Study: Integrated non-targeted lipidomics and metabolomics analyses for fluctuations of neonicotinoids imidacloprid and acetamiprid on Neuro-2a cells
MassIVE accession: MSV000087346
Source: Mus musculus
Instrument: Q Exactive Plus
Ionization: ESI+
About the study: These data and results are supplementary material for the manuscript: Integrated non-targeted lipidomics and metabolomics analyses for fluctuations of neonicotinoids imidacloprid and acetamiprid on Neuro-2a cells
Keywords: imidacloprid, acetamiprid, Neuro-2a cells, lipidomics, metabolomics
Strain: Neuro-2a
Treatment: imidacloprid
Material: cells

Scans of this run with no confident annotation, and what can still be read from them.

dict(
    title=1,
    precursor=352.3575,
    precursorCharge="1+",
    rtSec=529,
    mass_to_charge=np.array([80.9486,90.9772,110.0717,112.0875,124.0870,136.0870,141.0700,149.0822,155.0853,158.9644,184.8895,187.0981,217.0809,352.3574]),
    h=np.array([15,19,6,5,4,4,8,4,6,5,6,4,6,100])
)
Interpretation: By mass alone: 141.0700 C11H9+, 136.0870 C7H10N3+, 124.0870 C6H10N3+, 112.0875 C5H10N3+, 110.0717 C5H8N3+. Possible markers: 110.0717 (histidine immonium). No formula scored well. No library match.

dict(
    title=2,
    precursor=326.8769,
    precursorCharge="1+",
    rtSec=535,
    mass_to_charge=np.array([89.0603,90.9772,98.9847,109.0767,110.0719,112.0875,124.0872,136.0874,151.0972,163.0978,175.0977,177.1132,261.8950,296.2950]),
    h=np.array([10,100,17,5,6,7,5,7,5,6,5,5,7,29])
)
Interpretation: By mass alone: 124.0872 C6H10N3+, 112.0875 C5H10N3+, 110.0719 C5H8N3+, 89.0603 C4H9O2+. No formula scored well. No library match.

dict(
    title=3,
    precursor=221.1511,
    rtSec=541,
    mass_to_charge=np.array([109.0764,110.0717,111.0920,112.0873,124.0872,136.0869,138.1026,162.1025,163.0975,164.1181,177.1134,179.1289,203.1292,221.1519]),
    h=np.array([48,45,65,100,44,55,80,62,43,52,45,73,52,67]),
    annotation=["C6H9N2+","C5H8N3+","C6H11N2+","C5H10N3+","C6H10N3+ (loss of C4H7N3)","C7H10N3+ (loss of C3H7N3)","C7H12N3+ (loss of C3H5N3)","C9H12N3+ (loss of CH5N3)","C8H11N4+ (loss of C2H6N2)","C9H14N3+ (loss of CH3N3)","","C9H15N4+ (loss of CH2N2)","","precursor"]
)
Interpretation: C10H17N6+; most likely C10H16N6 as [M+H]+. No structure assigned.

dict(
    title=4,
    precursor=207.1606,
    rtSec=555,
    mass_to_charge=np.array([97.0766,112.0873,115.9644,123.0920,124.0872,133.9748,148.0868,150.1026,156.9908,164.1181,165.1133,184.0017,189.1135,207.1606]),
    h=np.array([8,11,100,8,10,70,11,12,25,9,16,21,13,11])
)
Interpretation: Precursor loses C3H6 to 165.1133, C3H9N to 148.0868. By mass alone: 150.1026 C8H12N3+, 148.0868 C8H10N3+, 124.0872 C6H10N3+, 123.0920 C7H11N2+, 112.0873 C5H10N3+, 97.0766 C5H9N2+. No formula scored well. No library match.

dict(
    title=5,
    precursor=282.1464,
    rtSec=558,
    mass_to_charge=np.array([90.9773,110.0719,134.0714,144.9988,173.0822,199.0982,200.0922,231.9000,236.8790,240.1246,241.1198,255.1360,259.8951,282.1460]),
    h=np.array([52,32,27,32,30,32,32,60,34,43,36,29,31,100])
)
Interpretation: Precursor loses HCN to 255.1360. By mass alone: 134.0714 C7H8N3+, 110.0719 C5H8N3+. Possible markers: 110.0719 (histidine immonium). No formula scored well. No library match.

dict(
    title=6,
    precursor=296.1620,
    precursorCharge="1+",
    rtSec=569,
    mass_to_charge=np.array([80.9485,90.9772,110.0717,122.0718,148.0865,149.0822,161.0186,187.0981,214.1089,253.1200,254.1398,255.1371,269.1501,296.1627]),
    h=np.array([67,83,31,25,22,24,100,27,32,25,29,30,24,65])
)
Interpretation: By mass alone: 122.0718 C6H8N3+, 110.0717 C5H8N3+. Possible markers: 110.0717 (histidine immonium). No formula scored well. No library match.

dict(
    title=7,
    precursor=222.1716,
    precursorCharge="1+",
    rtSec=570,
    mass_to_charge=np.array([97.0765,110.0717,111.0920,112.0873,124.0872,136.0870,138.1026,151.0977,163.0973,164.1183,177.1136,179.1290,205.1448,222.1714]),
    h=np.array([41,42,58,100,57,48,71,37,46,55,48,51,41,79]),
    annotation=["C5H9N2+","C5H8N3+","C6H11N2+","C5H10N3+","C6H10N3+ (loss of C5H10N2)","C7H10N3+ (loss of C4H10N2)","C7H12N3+ (loss of C4H8N2)","C7H11N4+ (loss of C4H9N)","","C9H14N3+ (loss of C2H6N2)","","C9H15N4+ (loss of C2H5N)","C11H17N4+ (loss of NH3)","precursor"]
)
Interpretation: Tentative composition C11H20N5+. This spectrum alone may not be enough to confirm it.

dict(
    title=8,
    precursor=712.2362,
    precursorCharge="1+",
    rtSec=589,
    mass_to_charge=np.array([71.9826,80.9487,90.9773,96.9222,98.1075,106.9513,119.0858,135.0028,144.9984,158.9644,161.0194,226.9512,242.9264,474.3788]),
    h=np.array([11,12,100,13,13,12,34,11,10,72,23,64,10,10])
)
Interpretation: By mass alone: 119.0858 C9H11+. No formula scored well. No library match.

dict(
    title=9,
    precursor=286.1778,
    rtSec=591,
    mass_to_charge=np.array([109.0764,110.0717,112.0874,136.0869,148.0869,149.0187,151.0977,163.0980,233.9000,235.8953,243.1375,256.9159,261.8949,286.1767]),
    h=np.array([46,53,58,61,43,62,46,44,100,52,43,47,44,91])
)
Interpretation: By mass alone: 136.0869 C7H10N3+, 112.0874 C5H10N3+, 110.0717 C5H8N3+, 109.0764 C6H9N2+. Possible markers: 110.0717 (histidine immonium). No formula scored well. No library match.

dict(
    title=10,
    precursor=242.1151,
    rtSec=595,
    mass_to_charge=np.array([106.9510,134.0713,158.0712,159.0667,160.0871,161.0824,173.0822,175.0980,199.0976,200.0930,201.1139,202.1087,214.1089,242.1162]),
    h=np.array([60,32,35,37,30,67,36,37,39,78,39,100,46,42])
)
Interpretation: By mass alone: 134.0713 C7H8N3+. No formula scored well. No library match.

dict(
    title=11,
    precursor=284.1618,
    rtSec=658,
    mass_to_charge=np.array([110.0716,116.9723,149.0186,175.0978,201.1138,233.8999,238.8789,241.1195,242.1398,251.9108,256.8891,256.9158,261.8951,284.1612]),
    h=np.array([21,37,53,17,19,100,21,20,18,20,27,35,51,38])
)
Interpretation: By mass alone: 110.0716 C5H8N3+. Possible markers: 110.0716 (histidine immonium). No formula scored well. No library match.

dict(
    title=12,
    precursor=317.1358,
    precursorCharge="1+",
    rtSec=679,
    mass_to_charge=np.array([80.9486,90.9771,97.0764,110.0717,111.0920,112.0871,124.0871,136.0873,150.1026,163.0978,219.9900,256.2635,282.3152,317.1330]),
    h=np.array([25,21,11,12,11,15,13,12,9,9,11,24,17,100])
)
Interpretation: By mass alone: 150.1026 C8H12N3+, 136.0873 C7H10N3+, 124.0871 C6H10N3+, 112.0871 C5H10N3+, 111.0920 C6H11N2+, 110.0717 C5H8N3+, 97.0764 C5H9N2+. Possible markers: 110.0717 (histidine immonium). No formula scored well. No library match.

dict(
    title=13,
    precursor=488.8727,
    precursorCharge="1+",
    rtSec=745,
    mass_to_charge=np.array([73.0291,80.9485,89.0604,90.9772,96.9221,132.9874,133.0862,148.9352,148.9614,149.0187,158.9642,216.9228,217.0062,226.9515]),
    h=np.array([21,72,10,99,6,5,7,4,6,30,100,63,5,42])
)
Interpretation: Reads as inorganic or metal-containing ion.

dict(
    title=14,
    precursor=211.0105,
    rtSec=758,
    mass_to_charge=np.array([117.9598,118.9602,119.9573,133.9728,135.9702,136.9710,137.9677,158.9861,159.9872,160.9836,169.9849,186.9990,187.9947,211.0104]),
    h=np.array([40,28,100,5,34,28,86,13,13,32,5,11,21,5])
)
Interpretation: Reads as inorganic or metal-containing ion.

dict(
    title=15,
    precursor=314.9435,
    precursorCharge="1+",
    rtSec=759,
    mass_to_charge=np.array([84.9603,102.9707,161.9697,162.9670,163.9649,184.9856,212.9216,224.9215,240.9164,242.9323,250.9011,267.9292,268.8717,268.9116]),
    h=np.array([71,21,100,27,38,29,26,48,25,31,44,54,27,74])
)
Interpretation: Reads as inorganic or metal-containing ion.
